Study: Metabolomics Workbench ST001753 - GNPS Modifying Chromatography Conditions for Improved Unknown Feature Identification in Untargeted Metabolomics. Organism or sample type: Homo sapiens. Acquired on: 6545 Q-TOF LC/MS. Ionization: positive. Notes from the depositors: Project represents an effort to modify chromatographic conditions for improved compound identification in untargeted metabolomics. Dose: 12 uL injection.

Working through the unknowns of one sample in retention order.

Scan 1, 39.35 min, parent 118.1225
44.0505 , 160 C2H6N+ / 45.0339 , 55 C2H5O+ / 58.0653 , 614 C3H8N+ / 59.0734 , 999 / 72.0808 , 65 C4H10N+ / 74.0963 , 20 / 100.1116 , 70 C6H14N+ / 118.1235 , 52 C6H16NO+ (precursor)
Annotation?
Likely N,N-Diethylethanolamine, CCN(CC)CCO (C6H15NO, [M+H]+). (p = 0.80).
Chance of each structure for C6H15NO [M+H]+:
  80% N,N-Diethylethanolamine, CCN(CC)CCO
  20% not listed

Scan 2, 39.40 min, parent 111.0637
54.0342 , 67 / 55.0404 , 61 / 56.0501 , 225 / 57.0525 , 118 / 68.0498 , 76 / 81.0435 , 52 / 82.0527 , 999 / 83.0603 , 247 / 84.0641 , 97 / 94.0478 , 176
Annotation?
Unassigned.

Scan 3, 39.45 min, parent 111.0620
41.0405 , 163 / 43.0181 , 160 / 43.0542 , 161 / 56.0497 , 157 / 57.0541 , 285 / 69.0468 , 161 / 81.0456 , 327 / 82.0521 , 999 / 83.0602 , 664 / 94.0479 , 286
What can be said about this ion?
Not annotated.

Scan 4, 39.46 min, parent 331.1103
113.0218 , 142 C3H6NaO3+ / 151.0480 , 727 C5H8N2NaO2+ / 167.0290 , 166 C3H7N2O6+ / 169.0566 , 158 / 201.0609 , 197 C5H13O8+ / 233.0862 , 166 / 251.0988 , 277 C10H16N2NaO4+ / 296.0720 , 301 / 314.0824 , 205 C11H17NNaO8+ / 331.1128 , 999 C11H20N2NaO8+ (precursor)
Annotation?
Ion formula probably C11H20N2NaO8+. (p = 0.57)

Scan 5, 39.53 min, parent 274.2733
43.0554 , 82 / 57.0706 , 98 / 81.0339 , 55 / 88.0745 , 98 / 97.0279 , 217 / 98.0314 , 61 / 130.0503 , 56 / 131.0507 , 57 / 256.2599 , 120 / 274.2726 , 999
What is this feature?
Ion formula probably C16H36NO2+.

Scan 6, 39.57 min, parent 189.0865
42.0331 , 132 C2H4N+ / 56.0497 , 999 C3H6N+ / 74.0604 , 228 C3H8NO+ / 84.0674 , 55 / 88.0394 , 231 C3H6NO2+ / 102.0551 , 995 C4H8NO2+ / 130.0477 , 239 / 130.0686 , 179 / 131.0845 , 117 / 149.0841 , 177
Best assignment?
Ion C7H13N2O4+, likely [M+H]+ of C7H12N2O4; structure open. Class: Carboxylic acids and derivatives. (p = 0.76).
Chance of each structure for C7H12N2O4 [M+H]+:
  13% 2-[3-(carboxymethyl)imidazolidin-1-yl]acetic acid, O=C(O)CN1CCN(CC(=O)O)C1
  87% not listed

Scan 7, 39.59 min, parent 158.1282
43.0548 , 70 C3H7+ / 46.0652 , 999 C2H8N+ / 68.0504 , 211 C4H6N+ / 70.0651 , 565 C4H8N+ / 71.0490 , 684 C4H7O+ / 88.0880 , 219 / 110.0690 , 178 / 110.8953 , 152 / 112.0857 , 114 / 158.1321 , 173
What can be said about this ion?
Ion formula probably C7H16N3O+. (p = 0.53)

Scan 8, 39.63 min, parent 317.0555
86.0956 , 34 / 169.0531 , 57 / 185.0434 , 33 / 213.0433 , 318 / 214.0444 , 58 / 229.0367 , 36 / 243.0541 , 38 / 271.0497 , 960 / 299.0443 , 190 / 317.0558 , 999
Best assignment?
Precursor loses H2O to 299.0443, CH2O2 to 271.0497. Candidate ion formulas, none certain: C10H13N4O6S+ 0.25.

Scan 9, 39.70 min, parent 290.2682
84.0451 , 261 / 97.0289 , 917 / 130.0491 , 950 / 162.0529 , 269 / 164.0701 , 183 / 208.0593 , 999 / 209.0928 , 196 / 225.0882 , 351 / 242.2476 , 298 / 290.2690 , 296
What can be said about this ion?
Ion formula probably C16H36NO3+.

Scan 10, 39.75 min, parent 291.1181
69.0343 , 95 C4H5O+ / 81.0335 , 246 C5H5O+ / 84.0450 , 207 C4H6NO+ / 97.0284 , 475 C5H5O2+ / 130.0495 , 999 C5H8NO3+ / 142.0497 , 110 C6H8NO3+ / 192.0654 , 106 C10H10NO3+ / 208.0601 , 624 C10H10NO4+ / 225.0865 , 174 C10H13N2O4+ / 273.1065 , 109 C11H17N2O6+
Identity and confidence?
Ion C11H19N2O7+, likely [M+H]+ of C11H18N2O7; structure open. (p = 0.74).
Chance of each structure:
  25% Chrysopine, NC(=O)CCC1NCC2(OCC(O)C(O)C2O)OC1=O as [M+H]+
  21% NC(=O)CCC(NCC(=O)C(O)C(O)C(O)CO)C(=O)O as [M+H-H2O]+
  54% not listed

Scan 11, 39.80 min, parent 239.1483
45.0335 , 999 C2H5O+ / 55.0277 , 58 / 70.0649 , 64 / 78.0353 , 128 / 83.0852 , 177 C6H11+ / 84.0807 , 97 / 89.0594 , 559 C4H9O2+ / 107.0662 , 67 / 166.0585 , 80 / 194.1140 , 79
Annotation?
Tentatively pentaethylene glycol, OCCOCCOCCOCCOCCO (C10H22O6, [M+H]+). Class: Organooxygen compounds. A better scan would help confirm this. (p = 0.61).
Chance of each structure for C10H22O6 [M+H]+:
  61% pentaethylene glycol, OCCOCCOCCOCCOCCO
  39% not listed

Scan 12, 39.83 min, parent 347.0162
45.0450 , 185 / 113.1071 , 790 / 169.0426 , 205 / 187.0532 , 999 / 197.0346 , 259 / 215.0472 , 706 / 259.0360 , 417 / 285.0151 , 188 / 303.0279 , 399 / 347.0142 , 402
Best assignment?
Precursor loses CO2 to 303.0279. Small ions: 113.1071 C6H13N2+. Candidate ion formulas, none certain: C9H14N2NaO7P2+ 0.11.

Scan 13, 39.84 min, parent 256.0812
53.0381 , 107 C4H5+ / 82.0381 , 102 / 84.0424 , 100 / 95.0497 , 101 C6H7O+ / 97.0280 , 999 C5H5O2+ / 97.1012 , 143 / 114.0533 , 233 / 127.0394 , 191 C6H7O3+ / 133.0864 , 113 / 208.0575 , 118
Best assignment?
Ion formula probably C11H14NO6+. (p = 0.90)

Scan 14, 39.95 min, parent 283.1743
45.0339 , 999 C2H5O+ / 89.0597 , 245 C4H9O2+ / 114.1022 , 23 / 123.1160 , 79 C9H15+ / 133.0511 , 74 / 133.0847 , 75 / 177.0911 , 32 / 194.0475 , 87 / 195.0412 , 46 / 238.1155 , 108
What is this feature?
Tentatively Hexaethylene glycol, OCCOCCOCCOCCOCCOCCO (C12H26O7, [M+H]+). Class: Organooxygen compounds. (p = 0.67).
Chance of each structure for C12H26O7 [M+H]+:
  67% Hexaethylene glycol, OCCOCCOCCOCCOCCOCCO
  33% not listed

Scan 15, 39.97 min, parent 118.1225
44.0500 , 199 C2H6N+ / 45.0337 , 80 C2H5O+ / 58.0654 , 838 C3H8N+ / 59.0735 , 999 / 72.0812 , 122 C4H10N+ / 74.0970 , 31 / 100.1117 , 60 C6H14N+ / 118.1220 , 32 C6H16NO+ (precursor)
Annotation?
Likely N,N-Diethylethanolamine, CCN(CC)CCO (C6H15NO, [M+H]+). Class: Organonitrogen compounds. (p = 0.80).
Chance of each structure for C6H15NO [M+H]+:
  80% N,N-Diethylethanolamine, CCN(CC)CCO
  20% not listed

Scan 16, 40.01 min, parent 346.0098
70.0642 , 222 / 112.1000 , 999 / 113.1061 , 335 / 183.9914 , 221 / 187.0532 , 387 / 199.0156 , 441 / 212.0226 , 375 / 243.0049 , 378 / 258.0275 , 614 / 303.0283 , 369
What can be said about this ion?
Small ions: 70.0642 C4H8N+. Possible markers: 70.0642 (proline immonium).

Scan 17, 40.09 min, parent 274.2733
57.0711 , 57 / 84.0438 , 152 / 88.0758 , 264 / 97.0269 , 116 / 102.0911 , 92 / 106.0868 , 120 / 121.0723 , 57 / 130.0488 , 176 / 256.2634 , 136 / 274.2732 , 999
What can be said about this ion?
Tentatively Lauryldiethanolamine, CCCCCCCCCCCCN(CCO)CCO or a related isomer (C16H35NO2, [M+H]+).

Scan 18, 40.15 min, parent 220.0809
42.0346 , 341 C2H4N+ / 44.0512 , 402 / 73.0285 , 351 C3H5O2+ / 88.0385 , 629 C3H6NO2+ / 97.0277 , 999 C5H5O2+ / 99.0433 , 792 C5H7O2+ / 120.0416 , 344 / 126.0508 , 450 / 146.0581 , 380 / 202.0701 , 512 C8H12NO5+
Best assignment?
Ion C8H14NO6+, likely [M+H]+ of C8H13NO6; structure open. (p = 0.84)

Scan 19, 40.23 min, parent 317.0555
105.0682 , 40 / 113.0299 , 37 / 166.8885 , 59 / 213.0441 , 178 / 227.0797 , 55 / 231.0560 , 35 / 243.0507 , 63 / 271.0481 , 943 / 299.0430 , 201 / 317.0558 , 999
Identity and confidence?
Candidate ion formulas, none certain: C10H13N4O6S+ 0.10.

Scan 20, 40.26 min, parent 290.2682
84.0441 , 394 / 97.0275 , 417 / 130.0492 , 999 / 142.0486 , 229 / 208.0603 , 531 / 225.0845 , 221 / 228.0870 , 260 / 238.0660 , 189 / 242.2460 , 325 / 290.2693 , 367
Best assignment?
Ion formula probably C16H36NO3+.

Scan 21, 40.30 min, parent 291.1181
81.0333 , 288 C5H5O+ / 84.0441 , 360 C4H6NO+ / 97.0291 , 353 C5H5O2+ / 126.0545 , 95 C6H8NO2+ / 130.0497 , 999 C5H8NO3+ / 157.0601 , 122 C6H9N2O3+ / 192.0629 , 274 / 208.0590 , 414 C10H10NO4+ / 225.0837 , 170 / 238.0714 , 111 C11H12NO5+
What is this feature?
Ion C11H19N2O7+, likely [M+H]+ of C11H18N2O7; structure open. (p = 0.72).
Chance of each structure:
  25% Chrysopine, NC(=O)CCC1NCC2(OCC(O)C(O)C2O)OC1=O as [M+H]+
  21% NC(=O)CCC(NCC(=O)C(O)C(O)C(O)CO)C(=O)O as [M+H-H2O]+
  54% not listed

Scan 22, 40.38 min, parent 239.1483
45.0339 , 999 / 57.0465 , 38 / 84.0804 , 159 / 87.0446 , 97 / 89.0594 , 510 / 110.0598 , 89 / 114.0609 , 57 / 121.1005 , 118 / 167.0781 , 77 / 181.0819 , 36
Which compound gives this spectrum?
Small ions: 89.0594 C4H9O2+, 84.0804 C5H10N+, 45.0339 C2H5O+. Possible markers: 89.0594 (polyethylene glycol unit), 84.0804 (lysine or pipecolate immonium).

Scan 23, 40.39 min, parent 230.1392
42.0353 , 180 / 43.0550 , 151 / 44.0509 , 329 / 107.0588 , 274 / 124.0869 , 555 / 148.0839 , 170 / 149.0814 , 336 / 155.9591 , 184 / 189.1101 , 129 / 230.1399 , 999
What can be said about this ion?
Ion formula C12H16N5+; adduct and structure open. A better scan would help confirm this.

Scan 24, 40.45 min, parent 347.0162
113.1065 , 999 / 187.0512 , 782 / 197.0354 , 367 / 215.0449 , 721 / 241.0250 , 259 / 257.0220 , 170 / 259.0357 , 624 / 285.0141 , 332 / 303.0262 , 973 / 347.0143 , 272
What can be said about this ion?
Precursor loses CO2 to 303.0262. Small ions: 113.1065 C6H13N2+.

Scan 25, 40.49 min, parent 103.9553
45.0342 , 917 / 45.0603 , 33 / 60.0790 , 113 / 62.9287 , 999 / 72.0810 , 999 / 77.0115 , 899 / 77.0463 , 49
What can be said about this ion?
Unknown.

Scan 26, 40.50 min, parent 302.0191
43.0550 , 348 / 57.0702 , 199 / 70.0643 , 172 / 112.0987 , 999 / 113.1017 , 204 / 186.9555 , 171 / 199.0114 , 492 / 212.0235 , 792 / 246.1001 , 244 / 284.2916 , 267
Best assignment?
Small ions: 70.0643 C4H8N+, 57.0702 C4H9+, 43.0550 C3H7+. Possible markers: 70.0643 (proline immonium).

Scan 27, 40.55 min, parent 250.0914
42.0333 , 268 C2H4N+ / 57.0324 , 368 C3H5O+ / 72.0444 , 297 C3H6NO+ / 88.0392 , 479 C3H6NO2+ / 118.0489 , 999 C4H8NO3+ / 124.0379 , 237 / 130.0475 , 724 / 150.0552 , 246 C8H8NO2+ / 156.0636 , 456 / 204.0856 , 342 C8H14NO5+
What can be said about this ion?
Ion formula probably C9H16NO7+. (p = 0.86).
Chance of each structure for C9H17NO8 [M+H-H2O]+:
  25% Neuraminic acid, NC1C(O)CC(O)(C(=O)O)OC1C(O)C(O)CO
  75% not listed

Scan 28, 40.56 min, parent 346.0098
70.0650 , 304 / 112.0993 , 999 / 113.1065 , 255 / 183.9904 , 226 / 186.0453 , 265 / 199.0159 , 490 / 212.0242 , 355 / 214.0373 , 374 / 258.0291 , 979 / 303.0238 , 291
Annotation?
Small ions: 113.1065 C6H13N2+, 70.0650 C4H8N+. Possible markers: 70.0650 (proline immonium).

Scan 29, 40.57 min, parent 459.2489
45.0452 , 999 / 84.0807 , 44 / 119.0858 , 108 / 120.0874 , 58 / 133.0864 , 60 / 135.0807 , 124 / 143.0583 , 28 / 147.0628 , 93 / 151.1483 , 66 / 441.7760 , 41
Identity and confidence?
Small ions: 151.1483 C11H19+, 135.0807 C9H11O+, 133.0864 C6H13O3+, 119.0858 C9H11+.

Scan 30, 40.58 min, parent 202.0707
42.0332 , 114 C2H4N+ / 44.0504 , 567 C2H6N+ / 46.0285 , 101 CH4NO+ / 53.0396 , 264 C4H5+ / 97.0271 , 531 / 108.0405 , 146 / 112.0382 , 999 C5H6NO2+ / 130.0457 , 472 / 143.0569 , 161 / 184.0589 , 306
What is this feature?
Ion formula probably C8H12NO5+. (p = 0.88)

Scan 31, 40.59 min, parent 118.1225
44.0504 , 182 C2H6N+ / 45.0343 , 85 C2H5O+ / 58.0655 , 816 C3H8N+ / 59.0732 , 999 / 72.0812 , 75 C4H10N+ / 74.0968 , 39 / 100.1117 , 100 C6H14N+
What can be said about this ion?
Likely N,N-Diethylethanolamine, CCN(CC)CCO (C6H15NO, [M+H]+). (p = 0.80).
Chance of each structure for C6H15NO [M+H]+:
  80% N,N-Diethylethanolamine, CCN(CC)CCO
  20% not listed

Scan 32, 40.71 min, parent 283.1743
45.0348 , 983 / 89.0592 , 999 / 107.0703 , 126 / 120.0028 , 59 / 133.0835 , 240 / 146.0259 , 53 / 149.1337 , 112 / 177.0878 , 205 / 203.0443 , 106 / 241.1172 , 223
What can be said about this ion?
Small ions: 107.0703 C4H11O3+, 89.0592 C4H9O2+. Possible markers: 89.0592 (polyethylene glycol unit).

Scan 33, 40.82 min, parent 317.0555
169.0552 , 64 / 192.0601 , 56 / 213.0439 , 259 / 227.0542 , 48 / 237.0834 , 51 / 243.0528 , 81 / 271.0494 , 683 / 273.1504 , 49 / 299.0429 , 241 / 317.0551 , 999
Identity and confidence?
Precursor loses CH2O2 to 271.0494. Candidate ion formulas, none certain: C10H13N4O6S+ 0.16.

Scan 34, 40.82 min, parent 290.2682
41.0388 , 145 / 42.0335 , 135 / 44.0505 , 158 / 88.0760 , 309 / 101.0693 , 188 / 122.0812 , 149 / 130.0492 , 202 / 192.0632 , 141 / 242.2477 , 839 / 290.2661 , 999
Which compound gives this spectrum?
Small ions: 122.0812 C4H12NO3+, 88.0760 C4H10NO+, 44.0505 C2H6N+, 42.0335 C2H4N+, 41.0388 C3H5+. Candidate ion formulas, none certain: C16H36NO3+ 0.39.
